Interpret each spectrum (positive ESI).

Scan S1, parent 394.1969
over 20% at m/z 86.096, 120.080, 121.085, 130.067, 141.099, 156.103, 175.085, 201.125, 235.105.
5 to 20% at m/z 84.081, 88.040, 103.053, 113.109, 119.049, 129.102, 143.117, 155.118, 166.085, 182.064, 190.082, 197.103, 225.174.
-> Ion C19H28N3O6+, likely [M+H]+ of C19H27N3O6; structure open. Estimated probability 0.74. tR 3.8 min.
Candidates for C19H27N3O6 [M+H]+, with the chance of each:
  Asp-Leu-Phe, CC(C)CC(NC(=O)C(N)CC(=O)O)C(=O)NC(Cc1ccccc1)C(=O)O (0.16)
  Leu-Asp-Phe, CC(C)CC(N)C(=O)NC(CC(=O)O)C(=O)NC(Cc1ccccc1)C(=O)O (0.10)
  Asp-Phe-Leu, CC(C)CC(NC(=O)C(Cc1ccccc1)NC(=O)C(N)CC(=O)O)C(=O)O (0.07)
  Asp-Ile-Phe, CCC(C)C(NC(=O)C(N)CC(=O)O)C(=O)NC(Cc1ccccc1)C(=O)O (0.06)
  Asp-Phe-Ile, CCC(C)C(NC(=O)C(Cc1ccccc1)NC(=O)C(N)CC(=O)O)C(=O)O (0.03)
  none of these (0.58)
Peak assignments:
  84.081 C5H10N+
  86.096 C5H12N+
  88.040 C3H6NO2+
  103.053 C8H7+
  119.049 C8H7O+
  120.080 C8H10N+
  129.102 C6H13N2O+
  143.117 C7H15N2O+
  155.118 C8H15N2O+
  166.085 C9H12NO2+
  190.082 C6H12N3O4+
  201.125 C12H15N3+•

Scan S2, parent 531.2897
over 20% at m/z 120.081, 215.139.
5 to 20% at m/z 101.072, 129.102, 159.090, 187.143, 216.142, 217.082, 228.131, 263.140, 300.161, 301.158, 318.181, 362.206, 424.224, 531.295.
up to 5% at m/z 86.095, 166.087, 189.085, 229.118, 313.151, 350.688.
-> Low-mass fragments fit 129.102 C6H13N2O+, 120.081 C8H10N+. tR 3.9 min.

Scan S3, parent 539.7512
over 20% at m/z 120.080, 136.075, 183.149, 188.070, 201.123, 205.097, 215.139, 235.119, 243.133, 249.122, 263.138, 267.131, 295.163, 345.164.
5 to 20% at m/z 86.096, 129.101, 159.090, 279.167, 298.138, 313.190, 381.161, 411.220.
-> Low-mass fragments fit 136.075 C8H10NO+, 120.080 C8H10N+, 86.096 C5H12N+. tR 3.7 min.

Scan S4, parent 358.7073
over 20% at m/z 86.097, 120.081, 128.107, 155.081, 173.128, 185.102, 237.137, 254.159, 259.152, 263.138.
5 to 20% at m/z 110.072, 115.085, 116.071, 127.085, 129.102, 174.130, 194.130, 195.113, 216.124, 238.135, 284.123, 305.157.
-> Low-mass fragments fit 155.081 C7H11N2O2+, 128.107 C7H14NO+, 120.081 C8H10N+, 116.071 C5H10NO2+. tR 3.7 min.

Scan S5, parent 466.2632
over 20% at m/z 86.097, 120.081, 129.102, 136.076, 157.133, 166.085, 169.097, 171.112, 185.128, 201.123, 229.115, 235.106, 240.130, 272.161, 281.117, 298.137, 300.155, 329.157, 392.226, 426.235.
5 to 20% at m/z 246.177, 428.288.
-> Low-mass fragments fit 171.112 C8H15N2O2+, 169.097 C8H13N2O2+, 136.076 C8H10NO+, 129.102 C6H13N2O+, 120.081 C8H10N+, 86.097 C5H12N+. tR 3.8 min.

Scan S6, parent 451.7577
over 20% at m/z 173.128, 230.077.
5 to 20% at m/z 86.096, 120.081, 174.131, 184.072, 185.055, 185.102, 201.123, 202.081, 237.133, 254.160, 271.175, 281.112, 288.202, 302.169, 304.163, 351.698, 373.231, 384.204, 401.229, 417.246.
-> Low-mass fragments fit 120.081 C8H10N+, 86.096 C5H12N+. tR 3.9 min.

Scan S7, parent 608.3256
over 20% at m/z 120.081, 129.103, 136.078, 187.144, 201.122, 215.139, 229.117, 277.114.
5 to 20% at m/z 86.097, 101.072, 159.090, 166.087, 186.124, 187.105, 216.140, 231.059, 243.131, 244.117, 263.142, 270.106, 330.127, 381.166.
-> Low-mass fragments fit 166.087 C9H12NO2+, 120.081 C8H10N+, 86.097 C5H12N+. tR 3.9 min.

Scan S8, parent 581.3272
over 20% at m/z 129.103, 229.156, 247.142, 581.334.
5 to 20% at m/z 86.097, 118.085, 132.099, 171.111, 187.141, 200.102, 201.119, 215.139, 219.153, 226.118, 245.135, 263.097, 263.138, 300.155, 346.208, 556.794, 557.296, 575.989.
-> Low-mass fragments fit 129.103 C6H13N2O+, 86.097 C5H12N+. tR 3.9 min.

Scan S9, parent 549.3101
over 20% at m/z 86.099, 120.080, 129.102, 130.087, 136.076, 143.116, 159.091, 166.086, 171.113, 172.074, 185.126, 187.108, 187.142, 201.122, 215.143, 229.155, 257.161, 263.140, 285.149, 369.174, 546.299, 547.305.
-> Low-mass fragments fit 171.113 C8H15N2O2+, 159.091 C10H11N2+, 136.076 C8H10NO+, 129.102 C6H13N2O+, 120.080 C8H10N+. tR 3.9 min.

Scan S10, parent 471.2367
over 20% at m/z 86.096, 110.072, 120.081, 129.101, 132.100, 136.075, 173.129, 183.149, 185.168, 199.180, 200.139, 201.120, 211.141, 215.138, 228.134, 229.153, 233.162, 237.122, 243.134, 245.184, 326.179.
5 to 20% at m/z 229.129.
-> Low-mass fragments fit 136.075 C8H10NO+, 120.081 C8H10N+, 86.096 C5H12N+. tR 3.8 min.

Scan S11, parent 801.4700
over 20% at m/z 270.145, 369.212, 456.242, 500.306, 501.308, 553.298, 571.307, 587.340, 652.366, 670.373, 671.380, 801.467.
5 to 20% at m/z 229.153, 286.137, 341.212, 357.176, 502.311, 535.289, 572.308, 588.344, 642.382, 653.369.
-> Ion formula probably C36H65N8O12+. Estimated probability 0.56. tR 3.9 min.
Peak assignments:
  229.153 C11H21N2O3+
  341.212 C11H29N6O6+
  571.307 C25H43N6O9+
  670.373 C30H52N7O10+
  801.467 C36H65N8O12+ (precursor)

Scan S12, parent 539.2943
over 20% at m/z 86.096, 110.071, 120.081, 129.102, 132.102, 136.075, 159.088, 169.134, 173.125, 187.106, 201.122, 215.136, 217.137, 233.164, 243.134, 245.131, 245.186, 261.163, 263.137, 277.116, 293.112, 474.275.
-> Low-mass fragments fit 169.134 C9H17N2O+, 129.102 C6H13N2O+, 120.081 C8H10N+, 110.071 C5H8N3+, 86.096 C5H12N+. tR 3.8 min.

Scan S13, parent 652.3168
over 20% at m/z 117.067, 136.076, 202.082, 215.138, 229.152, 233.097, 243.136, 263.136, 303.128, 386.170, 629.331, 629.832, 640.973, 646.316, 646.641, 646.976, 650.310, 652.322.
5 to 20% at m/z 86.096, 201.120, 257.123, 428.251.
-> Low-mass fragments fit 136.076 C8H10NO+, 86.096 C5H12N+. tR 3.8 min.

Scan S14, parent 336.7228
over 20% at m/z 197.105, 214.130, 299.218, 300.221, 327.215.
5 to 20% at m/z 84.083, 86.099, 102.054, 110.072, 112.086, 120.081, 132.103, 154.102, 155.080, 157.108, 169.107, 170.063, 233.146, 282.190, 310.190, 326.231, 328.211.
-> Low-mass fragments fit 120.081 C8H10N+, 112.086 C5H10N3+, 102.054 C4H8NO2+. tR 3.9 min.

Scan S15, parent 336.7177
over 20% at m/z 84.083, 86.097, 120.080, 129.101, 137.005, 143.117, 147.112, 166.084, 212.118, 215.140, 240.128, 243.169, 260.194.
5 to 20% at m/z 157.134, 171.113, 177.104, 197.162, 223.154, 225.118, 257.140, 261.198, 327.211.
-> Low-mass fragments fit 120.080 C8H10N+, 86.097 C5H12N+. tR 3.8 min.

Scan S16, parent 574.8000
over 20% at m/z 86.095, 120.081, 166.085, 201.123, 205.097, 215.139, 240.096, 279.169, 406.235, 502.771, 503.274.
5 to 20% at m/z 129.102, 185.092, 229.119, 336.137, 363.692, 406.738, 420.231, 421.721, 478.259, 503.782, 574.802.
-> Low-mass fragments fit 129.102 C6H13N2O+, 120.081 C8H10N+. tR 3.9 min.

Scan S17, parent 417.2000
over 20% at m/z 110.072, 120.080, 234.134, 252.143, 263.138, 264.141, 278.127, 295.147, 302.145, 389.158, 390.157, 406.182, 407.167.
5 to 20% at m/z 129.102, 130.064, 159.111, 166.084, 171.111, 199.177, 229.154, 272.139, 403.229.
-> Low-mass fragments fit 130.064 C9H8N+, 129.102 C6H13N2O+, 120.080 C8H10N+. tR 3.9 min.

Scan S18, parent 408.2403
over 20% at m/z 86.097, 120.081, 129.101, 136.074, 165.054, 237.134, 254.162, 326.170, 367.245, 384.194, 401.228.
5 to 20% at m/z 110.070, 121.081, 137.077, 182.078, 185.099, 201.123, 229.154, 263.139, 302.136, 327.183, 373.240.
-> Low-mass fragments fit 120.081 C8H10N+, 86.097 C5H12N+. tR 3.9 min.

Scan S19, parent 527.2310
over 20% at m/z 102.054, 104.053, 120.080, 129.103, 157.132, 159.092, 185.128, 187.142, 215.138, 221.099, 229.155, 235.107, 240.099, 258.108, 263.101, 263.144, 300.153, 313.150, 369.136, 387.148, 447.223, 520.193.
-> Low-mass fragments fit 120.080 C8H10N+, 102.054 C4H8NO2+. tR 3.9 min.

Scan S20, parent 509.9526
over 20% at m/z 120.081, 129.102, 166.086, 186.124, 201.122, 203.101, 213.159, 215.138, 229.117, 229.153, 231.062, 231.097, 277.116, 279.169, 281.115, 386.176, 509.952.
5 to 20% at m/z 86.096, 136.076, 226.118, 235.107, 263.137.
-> Low-mass fragments fit 136.076 C8H10NO+, 86.096 C5H12N+. tR 3.8 min.

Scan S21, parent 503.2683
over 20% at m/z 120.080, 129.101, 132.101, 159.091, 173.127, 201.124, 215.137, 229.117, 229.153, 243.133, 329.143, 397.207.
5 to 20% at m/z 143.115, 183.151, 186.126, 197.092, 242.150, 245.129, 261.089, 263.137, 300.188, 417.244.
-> Neutral losses: C8H13NO5 to 300.188. Low-mass fragments fit 120.080 C8H10N+. tR 3.8 min.

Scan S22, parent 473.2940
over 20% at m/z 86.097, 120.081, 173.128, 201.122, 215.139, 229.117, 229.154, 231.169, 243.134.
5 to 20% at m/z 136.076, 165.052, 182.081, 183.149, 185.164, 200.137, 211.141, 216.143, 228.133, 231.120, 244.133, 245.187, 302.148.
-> Low-mass fragments fit 173.128 C8H17N2O2+, 120.081 C8H10N+. tR 3.8 min.

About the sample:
Organism or sample type: Homo sapiens
Mass spectrometer: maXis
Clinical group: cystic fibrosis
Material: sputum
Extract: ethyl acetate and methanol
Method: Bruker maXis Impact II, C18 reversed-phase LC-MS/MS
Study: Longitudinal CF Sputum Samples
